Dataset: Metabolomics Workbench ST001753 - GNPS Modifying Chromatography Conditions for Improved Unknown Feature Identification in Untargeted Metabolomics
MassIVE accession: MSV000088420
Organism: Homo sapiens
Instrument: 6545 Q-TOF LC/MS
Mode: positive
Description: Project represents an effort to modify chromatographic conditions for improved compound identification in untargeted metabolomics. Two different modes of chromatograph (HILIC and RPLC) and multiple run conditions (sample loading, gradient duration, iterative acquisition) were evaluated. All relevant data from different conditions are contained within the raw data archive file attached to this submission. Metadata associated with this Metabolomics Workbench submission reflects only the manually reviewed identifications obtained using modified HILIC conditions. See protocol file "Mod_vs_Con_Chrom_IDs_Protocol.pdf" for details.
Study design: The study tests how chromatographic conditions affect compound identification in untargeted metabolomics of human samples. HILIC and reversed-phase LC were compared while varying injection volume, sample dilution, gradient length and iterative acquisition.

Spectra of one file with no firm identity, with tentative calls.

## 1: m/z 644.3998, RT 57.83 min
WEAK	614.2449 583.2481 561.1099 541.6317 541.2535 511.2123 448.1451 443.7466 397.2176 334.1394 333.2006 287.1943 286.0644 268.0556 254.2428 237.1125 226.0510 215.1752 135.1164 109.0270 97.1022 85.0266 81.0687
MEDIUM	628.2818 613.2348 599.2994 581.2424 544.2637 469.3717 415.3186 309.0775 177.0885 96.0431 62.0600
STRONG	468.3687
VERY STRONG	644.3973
Precursor loses C6H8O6 to 468.3687. Low-mass fragments fit 135.1164 C10H15+, 97.1022 C7H13+, 62.0600 C2H8NO+. No confident formula. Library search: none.

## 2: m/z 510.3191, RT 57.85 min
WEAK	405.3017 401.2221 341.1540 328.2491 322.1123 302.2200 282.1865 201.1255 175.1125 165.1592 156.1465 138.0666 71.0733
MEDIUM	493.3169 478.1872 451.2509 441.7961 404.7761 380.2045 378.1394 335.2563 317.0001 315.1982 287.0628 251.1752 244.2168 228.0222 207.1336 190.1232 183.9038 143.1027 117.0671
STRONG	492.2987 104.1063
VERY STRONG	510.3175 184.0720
Fragment formulas: 184.0720 C5H15NO4P+, 104.1063 C5H14NO+. Ion C24H49NO8P+, likely [M+H]+ of C24H48NO8P; structure open. Likely class: Glycerophospholipids.

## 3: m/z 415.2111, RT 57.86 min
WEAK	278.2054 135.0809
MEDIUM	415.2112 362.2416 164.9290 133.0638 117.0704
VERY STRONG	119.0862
Low-mass fragments fit 119.0862 C9H11+, 117.0704 C9H9+. No confident formula. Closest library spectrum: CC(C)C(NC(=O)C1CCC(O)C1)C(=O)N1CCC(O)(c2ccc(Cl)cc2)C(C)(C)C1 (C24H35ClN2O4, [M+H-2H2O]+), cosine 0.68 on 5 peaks; too weak to name it.

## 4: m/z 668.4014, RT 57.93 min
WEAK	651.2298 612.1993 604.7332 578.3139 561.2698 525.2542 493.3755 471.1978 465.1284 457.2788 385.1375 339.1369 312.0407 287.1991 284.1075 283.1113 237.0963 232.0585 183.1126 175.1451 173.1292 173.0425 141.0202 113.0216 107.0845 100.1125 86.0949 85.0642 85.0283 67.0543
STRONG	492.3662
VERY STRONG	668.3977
Precursor loses C6H8O6 to 492.3662. Low-mass fragments fit 100.1125 C6H14N+, 85.0283 C4H5O2+, 67.0543 C5H7+. No confident formula. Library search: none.

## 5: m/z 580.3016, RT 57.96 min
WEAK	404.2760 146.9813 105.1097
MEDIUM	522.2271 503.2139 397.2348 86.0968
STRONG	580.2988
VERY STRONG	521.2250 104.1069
Precursor loses C3H9N to 521.2250. Ion C28H48NNaO8P+, likely [M+Na]+ of C28H48NO8P; structure open. Likely class: Glycerophospholipids.

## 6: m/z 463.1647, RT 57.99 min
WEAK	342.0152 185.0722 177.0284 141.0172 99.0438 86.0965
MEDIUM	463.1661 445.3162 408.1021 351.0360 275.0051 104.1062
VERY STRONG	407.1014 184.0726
Precursor loses C4H8 to 407.1014. Low-mass fragments fit 104.1062 C5H14NO+. No confident formula. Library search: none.

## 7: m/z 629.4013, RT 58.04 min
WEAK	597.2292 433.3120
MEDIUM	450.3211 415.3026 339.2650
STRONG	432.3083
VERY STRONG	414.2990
Ion formula probably C32H57N2O10+. Likely class: Steroids and steroid derivatives.

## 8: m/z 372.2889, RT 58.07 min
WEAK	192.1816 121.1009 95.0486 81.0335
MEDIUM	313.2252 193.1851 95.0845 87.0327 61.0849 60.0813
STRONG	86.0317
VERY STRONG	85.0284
Low-mass fragments fit 85.0284 C4H5O2+, 60.0813 C3H10N+. Commonly read as 85.0284 (the acylcarnitine marker), though other structures fit. No confident formula. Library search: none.

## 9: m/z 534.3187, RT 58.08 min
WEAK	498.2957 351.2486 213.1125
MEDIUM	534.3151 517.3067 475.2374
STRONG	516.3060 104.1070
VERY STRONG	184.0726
Precursor loses H2O to 516.3060. Peaks explained: 516.3060 C26H47NO7P+, 184.0726 C5H15NO4P+, 104.1070 C5H14NO+. Probably PC 18:2, C26H48NO8P, as [M+H]+.

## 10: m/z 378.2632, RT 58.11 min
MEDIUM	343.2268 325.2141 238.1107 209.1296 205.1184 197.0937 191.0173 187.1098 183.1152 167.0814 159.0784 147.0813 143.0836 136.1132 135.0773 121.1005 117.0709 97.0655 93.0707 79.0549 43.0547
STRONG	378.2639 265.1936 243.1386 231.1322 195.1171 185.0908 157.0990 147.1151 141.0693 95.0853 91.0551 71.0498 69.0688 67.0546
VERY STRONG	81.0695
Precursor loses H2O + NH3 to 343.2268. Main product ions: 141.0693 C11H9+, 81.0695 C6H9+. Likely Iloprost, CC#CCC(C)C(O)C=CC1C(O)CC2CC(=CCCCC(=O)O)CC21 (C22H32O4, [M+NH4]+).
Ranked candidates for C22H32O4 [M+NH4]+: Iloprost, CC#CCC(C)C(O)C=CC1C(O)CC2CC(=CCCCC(=O)O)CC21: 0.78; O=C(O)CCCC=C1CC2CC(O)C(C#CC(O)C3CCCCC3)C2C1: 0.10; something else: 0.12

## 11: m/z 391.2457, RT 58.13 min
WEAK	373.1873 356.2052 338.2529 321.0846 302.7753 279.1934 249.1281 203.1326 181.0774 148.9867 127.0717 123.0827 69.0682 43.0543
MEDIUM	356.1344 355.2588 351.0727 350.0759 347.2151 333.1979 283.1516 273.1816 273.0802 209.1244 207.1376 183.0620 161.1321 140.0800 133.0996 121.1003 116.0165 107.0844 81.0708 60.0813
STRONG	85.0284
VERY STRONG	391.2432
Low-mass fragments fit 161.1321 C12H17+, 85.0284 C4H5O2+, 60.0813 C3H10N+. Commonly read as 85.0284 (the acylcarnitine marker), though other structures fit. No confident formula. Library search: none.

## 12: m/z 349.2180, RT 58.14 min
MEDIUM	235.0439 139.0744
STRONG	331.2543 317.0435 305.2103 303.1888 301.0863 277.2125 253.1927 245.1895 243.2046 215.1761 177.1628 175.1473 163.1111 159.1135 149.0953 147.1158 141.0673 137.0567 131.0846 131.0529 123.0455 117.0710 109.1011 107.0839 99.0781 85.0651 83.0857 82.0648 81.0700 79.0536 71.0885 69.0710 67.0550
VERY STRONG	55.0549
Low-mass fragments fit 109.1011 C8H13+, 83.0857 C6H11+, 55.0549 C4H7+. No confident formula. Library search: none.

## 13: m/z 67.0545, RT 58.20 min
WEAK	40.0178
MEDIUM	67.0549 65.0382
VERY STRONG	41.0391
Ion formula probably C5H7+.

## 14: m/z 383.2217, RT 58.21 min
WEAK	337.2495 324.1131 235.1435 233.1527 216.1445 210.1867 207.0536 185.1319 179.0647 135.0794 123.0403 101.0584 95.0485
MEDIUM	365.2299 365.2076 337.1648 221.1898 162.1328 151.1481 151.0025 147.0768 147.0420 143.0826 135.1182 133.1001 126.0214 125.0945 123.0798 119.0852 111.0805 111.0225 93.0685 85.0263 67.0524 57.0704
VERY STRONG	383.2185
Ion formula probably C24H31O4+.

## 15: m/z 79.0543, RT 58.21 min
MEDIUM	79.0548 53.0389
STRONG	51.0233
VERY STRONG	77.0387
Precursor loses C2H4 to 51.0233. Main product ions: 53.0389 C4H5+, 51.0233 C4H3+. Ion formula probably C6H7+.

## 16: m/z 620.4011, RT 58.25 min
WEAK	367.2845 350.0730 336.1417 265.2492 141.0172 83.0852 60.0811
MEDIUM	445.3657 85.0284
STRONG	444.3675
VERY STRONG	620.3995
Precursor loses C6H8O6 to 444.3675. Low-mass fragments fit 85.0284 C4H5O2+, 60.0811 C3H10N+. Commonly read as 85.0284 (the acylcarnitine marker), though other structures fit. No confident formula. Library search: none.
